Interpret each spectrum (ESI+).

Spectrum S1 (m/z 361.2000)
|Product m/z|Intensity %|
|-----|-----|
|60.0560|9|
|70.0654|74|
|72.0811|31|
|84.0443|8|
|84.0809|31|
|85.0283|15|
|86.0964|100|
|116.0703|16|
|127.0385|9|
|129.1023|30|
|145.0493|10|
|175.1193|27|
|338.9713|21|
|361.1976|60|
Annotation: Best ion formula, uncertain: C17H25N6O3+. (p = 0.69). RT 1.3 min.
Chance of each structure for C17H24N6O3 [M+H]+: N=C(N)NCCCC(N)C(=O)NC(Cc1c[nH]c2ccccc12)C(=O)O: 0.21 | tryptophylarginine, NC(N)=NCCCC(NC(=O)C(N)Cc1c[nH]c2ccccc12)C(=O)O: 0.03 | none of these: 0.76
Peak formulas, by exact mass: 361.1976: C17H25N6O3+ (precursor) | 175.1193: C6H15N4O2+ | 129.1023: C6H13N2O+ | 127.0385: C6H7O3+ | 116.0703: C5H10NO2+ | 86.0964: C5H12N+ | 85.0283: C4H5O2+ | 84.0809: C5H10N+ | 84.0443: C4H6NO+ | 72.0811: C4H10N+ | 70.0654: C4H8N+

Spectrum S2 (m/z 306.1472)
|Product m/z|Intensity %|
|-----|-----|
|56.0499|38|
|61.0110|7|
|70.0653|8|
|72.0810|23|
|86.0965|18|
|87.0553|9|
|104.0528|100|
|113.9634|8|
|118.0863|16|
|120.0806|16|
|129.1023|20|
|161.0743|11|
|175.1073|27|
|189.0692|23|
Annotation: Likely Met-Gly-Val, CSCCC(N)C(=O)NCC(=O)NC(C(=O)O)C(C)C or a close isomer (C12H23N3O4S, [M+H]+). Class: Carboxylic acids and derivatives. (p = 0.74). RT 1.3 min.
Chance of each structure for C12H23N3O4S [M+H]+: Met-Gly-Val, CSCCC(N)C(=O)NCC(=O)NC(C(=O)O)C(C)C: 0.74 | none of these: 0.26
Peak formulas, by exact mass: 189.0692: C7H13N2O2S+ | 175.1073: C7H15N2O3+ | 161.0743: C6H13N2OS+ | 129.1023: C6H13N2O+ | 120.0806: C8H10N+ | 118.0863: C5H12NO2+ | 104.0528: C4H10NS+ | 87.0553: C3H7N2O+ | 86.0965: C5H12N+ | 72.0810: C4H10N+ | 70.0653: C4H8N+ | 61.0110: C2H5S+ | 56.0499: C3H6N+

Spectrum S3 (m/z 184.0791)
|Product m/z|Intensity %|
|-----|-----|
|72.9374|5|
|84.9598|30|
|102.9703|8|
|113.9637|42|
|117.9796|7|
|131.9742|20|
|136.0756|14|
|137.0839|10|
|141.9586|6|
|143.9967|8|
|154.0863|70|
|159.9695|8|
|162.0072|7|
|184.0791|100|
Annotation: Best ion formula, uncertain: C9H14NOS+. Much of the strong signal is not assigned to this ion. RT 1.3 min.

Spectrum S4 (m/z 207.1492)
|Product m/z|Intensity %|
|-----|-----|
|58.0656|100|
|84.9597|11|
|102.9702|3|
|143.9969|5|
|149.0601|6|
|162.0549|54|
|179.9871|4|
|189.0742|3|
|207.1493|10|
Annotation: Tentatively Norlidocaine, CCNCC(=O)Nc1c(C)cccc1C (C12H18N2O, [M+H]+). (p = 0.58). RT 1.3 min.
Chance of each structure for C12H18N2O [M+H]+: Norlidocaine, CCNCC(=O)Nc1c(C)cccc1C: 0.58 | none of these: 0.42
Peak formulas, by exact mass: 207.1493: C12H19N2O+ (precursor) | 58.0656: C3H8N+

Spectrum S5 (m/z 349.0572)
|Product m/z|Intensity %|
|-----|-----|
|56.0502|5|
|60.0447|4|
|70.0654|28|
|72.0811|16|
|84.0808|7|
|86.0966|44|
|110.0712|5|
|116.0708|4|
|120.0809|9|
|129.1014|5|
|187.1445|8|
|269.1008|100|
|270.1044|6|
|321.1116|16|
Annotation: Neutral losses: SO3 to 269.1008. By mass alone: 120.0809 C8H10N+, 86.0966 C5H12N+, 84.0808 C5H10N+, 72.0811 C4H10N+, 70.0654 C4H8N+. RT 1.3 min.

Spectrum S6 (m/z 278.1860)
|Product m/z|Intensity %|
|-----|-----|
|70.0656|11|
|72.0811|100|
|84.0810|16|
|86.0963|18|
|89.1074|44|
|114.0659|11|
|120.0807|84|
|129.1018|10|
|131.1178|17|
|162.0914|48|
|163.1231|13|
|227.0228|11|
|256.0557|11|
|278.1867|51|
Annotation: Likely 2-acetamido-N-(4-aminobutyl)-3-phenylpropanamide, CC(=O)NC(Cc1ccccc1)C(=O)NCCCCN (C15H23N3O2, [M+H]+). Class: Carboxylic acids and derivatives. (p = 0.73). RT 1.4 min.
Chance of each structure for C15H23N3O2 [M+H]+: 2-acetamido-N-(4-aminobutyl)-3-phenylpropanamide, CC(=O)NC(Cc1ccccc1)C(=O)NCCCCN: 0.73 | none of these: 0.27
Peak formulas, by exact mass: 278.1867: C15H24N3O2+ (precursor) | 163.1231: C10H15N2+ | 162.0914: C10H12NO+ | 131.1178: C6H15N2O+ | 129.1018: C6H13N2O+ | 120.0807: C8H10N+ phenylalanine immonium | 114.0659: C4H8N3O+ | 89.1074: C4H13N2+ | 86.0963: C5H12N+ | 84.0810: C5H10N+ | 72.0811: C4H10N+ | 70.0656: C4H8N+

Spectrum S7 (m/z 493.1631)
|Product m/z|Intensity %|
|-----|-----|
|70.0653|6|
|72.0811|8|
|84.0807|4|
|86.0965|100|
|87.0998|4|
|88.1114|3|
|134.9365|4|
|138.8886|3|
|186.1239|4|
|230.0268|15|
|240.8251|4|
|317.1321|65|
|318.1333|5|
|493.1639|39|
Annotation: Neutral losses: C6H8O6 to 317.1321. By mass alone: 86.0965 C5H12N+, 72.0811 C4H10N+, 70.0653 C4H8N+. Candidate ion formulas, none certain: C23H29N2O8S+ (70% of fragment height). RT 1.4 min.

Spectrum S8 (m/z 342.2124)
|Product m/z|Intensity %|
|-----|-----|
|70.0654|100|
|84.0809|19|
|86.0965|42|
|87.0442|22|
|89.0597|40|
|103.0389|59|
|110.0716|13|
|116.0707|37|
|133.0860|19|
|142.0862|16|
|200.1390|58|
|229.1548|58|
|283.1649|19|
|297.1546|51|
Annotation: Ion formula C14H32NO8+; adduct and structure open. This scan alone may not settle the call. (p = 0.94). RT 1.4 min.
Peak formulas, by exact mass: 297.1546: C12H25O8+ (C2H7N lost) | 133.0860: C6H13O3+ | 103.0389: C4H7O3+ | 89.0597: C4H9O2+ | 87.0442: C4H7O2+

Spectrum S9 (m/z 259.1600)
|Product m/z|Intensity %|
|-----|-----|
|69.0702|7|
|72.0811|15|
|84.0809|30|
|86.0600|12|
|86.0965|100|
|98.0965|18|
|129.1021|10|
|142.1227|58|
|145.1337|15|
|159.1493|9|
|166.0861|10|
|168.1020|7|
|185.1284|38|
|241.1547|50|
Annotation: By mass alone: 159.1493 C8H19N2O+, 145.1337 C7H17N2O+, 142.1227 C8H16NO+, 129.1021 C6H13N2O+, 98.0965 C6H12N+, 86.0965 C5H12N+, 86.0600 C4H8NO+, 84.0809 C5H10N+, 72.0811 C4H10N+. RT 1.5 min.

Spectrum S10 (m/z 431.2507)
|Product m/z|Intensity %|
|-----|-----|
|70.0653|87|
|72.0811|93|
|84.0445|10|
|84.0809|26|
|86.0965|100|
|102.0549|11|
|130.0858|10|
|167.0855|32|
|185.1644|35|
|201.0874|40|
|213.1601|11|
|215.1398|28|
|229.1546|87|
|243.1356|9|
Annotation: Best ion formula, uncertain: C19H35N4O7+. This scan alone may not settle the call. (p = 0.64). RT 1.5 min.
Peak formulas, by exact mass: 229.1546: C11H21N2O3+ | 215.1398: C10H19N2O3+ | 213.1601: C11H21N2O2+ | 201.0874: C8H13N2O4+ | 185.1644: C10H21N2O+ | 167.0855: C13H11+ | 130.0858: C6H12NO2+ | 102.0549: C4H8NO2+ | 86.0965: C5H12N+ | 84.0809: C5H10N+ | 84.0445: C4H6NO+ | 72.0811: C4H10N+ | 70.0653: C4H8N+

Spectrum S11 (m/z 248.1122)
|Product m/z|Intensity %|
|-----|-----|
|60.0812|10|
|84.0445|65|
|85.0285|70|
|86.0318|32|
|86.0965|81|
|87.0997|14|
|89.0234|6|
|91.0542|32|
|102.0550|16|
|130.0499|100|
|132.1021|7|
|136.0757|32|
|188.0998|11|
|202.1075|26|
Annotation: Ion C10H18NO6+, likely [M+H]+ of C10H17NO6; structure open. Class: Carboxylic acids and derivatives. (p = 0.79). RT 1.5 min.
Peak formulas, by exact mass: 202.1075: C9H16NO4+ (CH2O2 lost) | 136.0757: C8H10NO+ | 132.1021: C6H14NO2+ | 130.0499: C5H8NO3+ | 102.0550: C4H8NO2+ | 91.0542: C7H7+ | 89.0234: C3H5O3+ | 86.0965: C5H12N+ | 85.0285: C4H5O2+ | 84.0445: C4H6NO+ | 60.0812: C3H10N+

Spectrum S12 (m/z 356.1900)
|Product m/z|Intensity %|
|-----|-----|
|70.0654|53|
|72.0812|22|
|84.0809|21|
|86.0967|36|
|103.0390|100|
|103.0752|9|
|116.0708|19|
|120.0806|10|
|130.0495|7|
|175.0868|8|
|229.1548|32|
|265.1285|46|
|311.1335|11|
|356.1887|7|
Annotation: Neutral losses: C2H7N to 311.1335. By mass alone: 130.0495 C5H8NO3+, 120.0806 C8H10N+, 116.0708 C5H10NO2+, 103.0752 C5H11O2+, 103.0390 C4H7O3+, 86.0967 C5H12N+, 84.0809 C5H10N+, 72.0812 C4H10N+, 70.0654 C4H8N+. Candidate ion formulas, none certain: C14H30NO9+ (80% of fragment height). RT 1.5 min.

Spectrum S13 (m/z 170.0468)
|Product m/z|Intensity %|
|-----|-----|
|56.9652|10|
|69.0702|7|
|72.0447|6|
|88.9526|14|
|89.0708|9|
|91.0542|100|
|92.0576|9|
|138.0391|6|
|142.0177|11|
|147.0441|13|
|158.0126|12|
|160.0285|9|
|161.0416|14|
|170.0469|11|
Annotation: By mass alone: 91.0542 C7H7+, 72.0447 C3H6NO+. RT 1.5 min.

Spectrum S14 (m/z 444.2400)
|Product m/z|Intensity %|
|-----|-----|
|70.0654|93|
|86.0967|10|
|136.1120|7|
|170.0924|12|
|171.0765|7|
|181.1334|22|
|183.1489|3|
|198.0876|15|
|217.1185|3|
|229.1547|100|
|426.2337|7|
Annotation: By mass alone: 171.0765 C7H11N2O3+, 170.0924 C7H12N3O2+, 136.1120 C9H14N+, 86.0967 C5H12N+, 70.0654 C4H8N+. RT 1.5 min.

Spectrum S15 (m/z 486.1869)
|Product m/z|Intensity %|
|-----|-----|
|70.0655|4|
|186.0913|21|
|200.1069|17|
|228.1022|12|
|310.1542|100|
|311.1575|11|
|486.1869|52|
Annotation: Tentatively Cc1nccn1CC1CCc2c(c3cccc(OC4OC(C(=O)O)C(O)C(O)C4O)c3n2C)C1=O or a related isomer (C24H27N3O8, [M+H]+). (p = 0.52). RT 1.5 min.
Chance of each structure for C24H27N3O8 [M+H]+: Cc1nccn1CC1CCc2c(c3cccc(OC4OC(C(=O)O)C(O)C(O)C4O)c3n2C)C1=O: 0.36 | none of these: 0.64
Peak formulas, by exact mass: 486.1869: C24H28N3O8+ (precursor) | 310.1542: C18H20N3O2+ | 228.1022: C14H14NO2+ | 200.1069: C13H14NO+ | 186.0913: C12H12NO+ | 70.0655: C4H8N+

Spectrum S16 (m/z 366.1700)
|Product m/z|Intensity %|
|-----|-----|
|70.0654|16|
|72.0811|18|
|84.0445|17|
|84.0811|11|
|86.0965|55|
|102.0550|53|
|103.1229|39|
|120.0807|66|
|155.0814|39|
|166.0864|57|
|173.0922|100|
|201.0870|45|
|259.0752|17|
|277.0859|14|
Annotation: By mass alone: 173.0922 C7H13N2O3+, 155.0814 C7H11N2O2+, 120.0807 C8H10N+, 103.1229 C5H15N2+, 102.0550 C4H8NO2+, 86.0965 C5H12N+, 84.0811 C5H10N+, 84.0445 C4H6NO+, 72.0811 C4H10N+, 70.0654 C4H8N+. RT 1.5 min.

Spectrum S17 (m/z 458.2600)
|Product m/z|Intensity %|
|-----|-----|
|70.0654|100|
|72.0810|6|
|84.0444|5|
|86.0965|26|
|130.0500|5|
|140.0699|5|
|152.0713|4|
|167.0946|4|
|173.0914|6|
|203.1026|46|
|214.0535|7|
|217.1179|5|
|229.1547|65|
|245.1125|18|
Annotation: Best ion formula, uncertain: C20H36N5O7+. (p = 0.78). RT 1.5 min.
Peak formulas, by exact mass: 245.1125: C10H17N2O5+ | 229.1547: C11H21N2O3+ | 217.1179: C9H17N2O4+ | 203.1026: C8H15N2O4+ | 173.0914: C7H13N2O3+ | 152.0713: C8H10NO2+ | 140.0699: C7H10NO2+ | 130.0500: C5H8NO3+ | 86.0965: C5H12N+ | 84.0444: C4H6NO+ | 72.0810: C4H10N+ | 70.0654: C4H8N+

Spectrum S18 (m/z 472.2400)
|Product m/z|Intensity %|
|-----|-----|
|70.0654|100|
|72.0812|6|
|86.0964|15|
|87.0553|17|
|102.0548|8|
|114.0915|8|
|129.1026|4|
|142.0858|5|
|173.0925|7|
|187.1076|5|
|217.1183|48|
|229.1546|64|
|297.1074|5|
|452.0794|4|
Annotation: Ion C20H34N5O8+, likely [M+H]+ of C20H33N5O8; structure open. (p = 0.75). RT 1.5 min.
Chance of each structure for C20H33N5O8 [M+H]+: CC(=O)NC(C(=O)NC(CC(N)=O)C(=O)N1CCCC1C(=O)NC(C(=O)O)C(C)O)C(C)C (in silico): 0.13 | none of these: 0.87
Peak formulas, by exact mass: 297.1074: C13H17N2O6+ | 229.1546: C11H21N2O3+ | 217.1183: C9H17N2O4+ | 187.1076: C8H15N2O3+ | 173.0925: C7H13N2O3+ | 142.0858: C7H12NO2+ | 129.1026: C6H13N2O+ | 114.0915: C6H12NO+ | 102.0548: C4H8NO2+ | 87.0553: C3H7N2O+ | 86.0964: C5H12N+ | 72.0812: C4H10N+ | 70.0654: C4H8N+

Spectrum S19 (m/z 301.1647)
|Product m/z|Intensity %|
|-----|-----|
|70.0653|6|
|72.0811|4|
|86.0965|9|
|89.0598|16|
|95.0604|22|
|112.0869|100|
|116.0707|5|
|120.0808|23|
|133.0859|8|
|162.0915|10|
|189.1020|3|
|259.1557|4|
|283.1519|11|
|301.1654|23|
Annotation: Candidate ion formulas, none certain: C16H21N4O2+ (82% of fragment height). If right, neutral C16H20N4O2, [M+H]+. Under C16H21N4O2+: fragment formulas: 162.0915 C10H12NO+, 120.0808 C8H10N+, 116.0707 C5H10NO2+, 112.0869 C5H10N3+, 95.0604 C5H7N2+, 86.0965 C5H12N+, 70.0653 C4H8N+. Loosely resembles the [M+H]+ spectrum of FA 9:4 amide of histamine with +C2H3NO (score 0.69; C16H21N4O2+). RT 1.6 min.

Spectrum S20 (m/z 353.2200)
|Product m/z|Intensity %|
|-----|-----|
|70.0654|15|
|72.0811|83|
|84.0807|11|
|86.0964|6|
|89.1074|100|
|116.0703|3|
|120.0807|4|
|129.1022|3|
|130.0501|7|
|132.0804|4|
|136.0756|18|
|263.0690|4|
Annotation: By mass alone: 136.0756 C8H10NO+, 130.0501 C5H8NO3+, 89.1074 C4H13N2+, 86.0964 C5H12N+, 84.0807 C5H10N+, 72.0811 C4H10N+, 70.0654 C4H8N+. RT 1.6 min.

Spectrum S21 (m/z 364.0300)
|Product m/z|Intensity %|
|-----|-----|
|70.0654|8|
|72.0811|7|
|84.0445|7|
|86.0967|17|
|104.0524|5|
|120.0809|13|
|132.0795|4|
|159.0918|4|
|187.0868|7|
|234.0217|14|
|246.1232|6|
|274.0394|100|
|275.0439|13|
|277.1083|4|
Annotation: By mass alone: 120.0809 C8H10N+, 86.0967 C5H12N+, 84.0445 C4H6NO+, 72.0811 C4H10N+, 70.0654 C4H8N+. RT 1.6 min.

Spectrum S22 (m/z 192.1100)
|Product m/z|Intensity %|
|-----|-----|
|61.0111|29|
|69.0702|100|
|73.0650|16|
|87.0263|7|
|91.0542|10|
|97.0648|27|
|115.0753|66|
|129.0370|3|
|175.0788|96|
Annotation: By mass alone: 115.0753 C6H11O2+, 97.0648 C6H9O+, 73.0650 C4H9O+, 69.0702 C5H9+. RT 1.6 min.

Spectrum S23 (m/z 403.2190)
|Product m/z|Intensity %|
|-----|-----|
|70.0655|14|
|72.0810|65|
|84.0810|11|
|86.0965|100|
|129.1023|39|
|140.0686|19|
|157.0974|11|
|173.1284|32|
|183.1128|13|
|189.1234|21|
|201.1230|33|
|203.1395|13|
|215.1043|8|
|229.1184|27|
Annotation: Ion C17H31N4O7+, likely [M+H]+ of C17H30N4O7; structure open. (p = 0.90). RT 1.6 min.
Peak formulas, by exact mass: 229.1184: C10H17N2O4+ | 203.1395: C9H19N2O3+ | 201.1230: C9H17N2O3+ | 189.1234: C8H17N2O3+ | 183.1128: C9H15N2O2+ | 173.1284: C8H17N2O2+ | 157.0974: C7H13N2O2+ | 140.0686: C5H8N4O+• | 129.1023: C6H13N2O+ | 86.0965: C5H12N+ | 84.0810: C5H10N+ | 72.0810: C4H10N+ | 70.0655: C4H8N+

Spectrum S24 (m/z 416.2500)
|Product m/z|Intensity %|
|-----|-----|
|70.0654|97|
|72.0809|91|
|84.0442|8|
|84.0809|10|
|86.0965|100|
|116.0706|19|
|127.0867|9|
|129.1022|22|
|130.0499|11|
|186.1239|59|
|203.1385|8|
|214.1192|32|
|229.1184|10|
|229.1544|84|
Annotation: Best ion formula, uncertain: C18H34N5O6+. (p = 0.74). RT 1.6 min.
Peak formulas, by exact mass: 229.1544: C11H21N2O3+ | 229.1184: C10H17N2O4+ | 214.1192: C9H16N3O3+ | 203.1385: C9H19N2O3+ | 186.1239: C8H16N3O2+ | 130.0499: C5H8NO3+ | 129.1022: C6H13N2O+ | 127.0867: C6H11N2O+ | 116.0706: C5H10NO2+ | 86.0965: C5H12N+ | 84.0809: C5H10N+ | 84.0442: C4H6NO+ | 72.0809: C4H10N+ | 70.0654: C4H8N+

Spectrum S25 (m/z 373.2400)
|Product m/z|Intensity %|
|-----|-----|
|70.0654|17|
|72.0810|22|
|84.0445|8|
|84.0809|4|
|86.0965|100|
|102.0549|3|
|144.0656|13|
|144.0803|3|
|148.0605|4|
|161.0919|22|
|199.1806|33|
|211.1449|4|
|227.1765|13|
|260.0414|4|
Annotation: By mass alone: 161.0919 C6H13N2O3+, 144.0656 C6H10NO3+, 86.0965 C5H12N+, 84.0445 C4H6NO+, 72.0810 C4H10N+, 70.0654 C4H8N+. RT 1.7 min.

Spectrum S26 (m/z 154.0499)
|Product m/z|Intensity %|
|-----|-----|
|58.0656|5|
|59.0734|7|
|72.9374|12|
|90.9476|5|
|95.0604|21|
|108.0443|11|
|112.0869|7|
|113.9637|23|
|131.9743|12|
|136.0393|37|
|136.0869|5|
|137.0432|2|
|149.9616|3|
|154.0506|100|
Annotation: Tentatively 5-Aminosalicylic acid, Nc1ccc(O)c(C(=O)O)c1 or a related isomer (C7H7NO3, [M+H]+). RT 1.7 min.

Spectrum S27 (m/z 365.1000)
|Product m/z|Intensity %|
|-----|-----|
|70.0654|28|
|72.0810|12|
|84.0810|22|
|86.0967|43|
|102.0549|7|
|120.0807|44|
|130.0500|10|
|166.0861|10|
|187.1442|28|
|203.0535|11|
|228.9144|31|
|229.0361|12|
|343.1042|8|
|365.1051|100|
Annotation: By mass alone: 130.0500 C5H8NO3+, 120.0807 C8H10N+, 102.0549 C4H8NO2+, 86.0967 C5H12N+, 84.0810 C5H10N+, 72.0810 C4H10N+, 70.0654 C4H8N+. RT 1.7 min.

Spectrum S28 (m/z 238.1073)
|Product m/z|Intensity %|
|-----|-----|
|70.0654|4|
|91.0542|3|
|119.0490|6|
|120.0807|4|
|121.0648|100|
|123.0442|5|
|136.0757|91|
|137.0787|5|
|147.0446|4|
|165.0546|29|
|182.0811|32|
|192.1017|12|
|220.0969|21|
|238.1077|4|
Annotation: Likely 3-(4-hydroxyphenyl)-2-(propanoylamino)propanoic acid, CCC(=O)NC(Cc1ccc(O)cc1)C(=O)O (C12H15NO4, [M+H]+). Class: Carboxylic acids and derivatives. (p = 0.85). RT 1.7 min.
Chance of each structure for C12H15NO4 [M+H]+: 3-(4-hydroxyphenyl)-2-(propanoylamino)propanoic acid, CCC(=O)NC(Cc1ccc(O)cc1)C(=O)O: 0.85 | [2-(4-hydroxyphenyl)-1-(propanoylamino)ethyl] formate, CCC(=O)NC(Cc1ccc(O)cc1)OC=O: 0.07 | none of these: 0.08
Peak formulas, by exact mass: 238.1077: C12H16NO4+ (precursor) | 220.0969: C12H14NO3+ (H2O lost) | 192.1017: C11H14NO2+ (CH2O2 lost) | 182.0811: C9H12NO3+ (C3H4O lost) | 165.0546: C9H9O3+ (C3H7NO lost) | 147.0446: C9H7O2+ (C3H9NO2 lost) | 136.0757: C8H10NO+ tyrosine immonium | 123.0442: C7H7O2+ | 121.0648: C8H9O+ | 119.0490: C8H7O+

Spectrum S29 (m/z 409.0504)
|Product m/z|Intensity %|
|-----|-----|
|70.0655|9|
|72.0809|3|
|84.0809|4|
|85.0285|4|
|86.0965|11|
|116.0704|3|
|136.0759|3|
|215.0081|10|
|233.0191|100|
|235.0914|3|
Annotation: Neutral losses: C6H8O6 to 233.0191. By mass alone: 86.0965 C5H12N+, 70.0655 C4H8N+. RT 1.8 min.

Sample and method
Sample origin: Homo sapiens
Instrument: Q Exactive
Preparation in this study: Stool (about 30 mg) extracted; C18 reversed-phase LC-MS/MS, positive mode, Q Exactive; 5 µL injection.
Clinical group: inflammatory bowel disease
Material: feces
Method: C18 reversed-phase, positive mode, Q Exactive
Project: SEED - Hyperbaric
Accession: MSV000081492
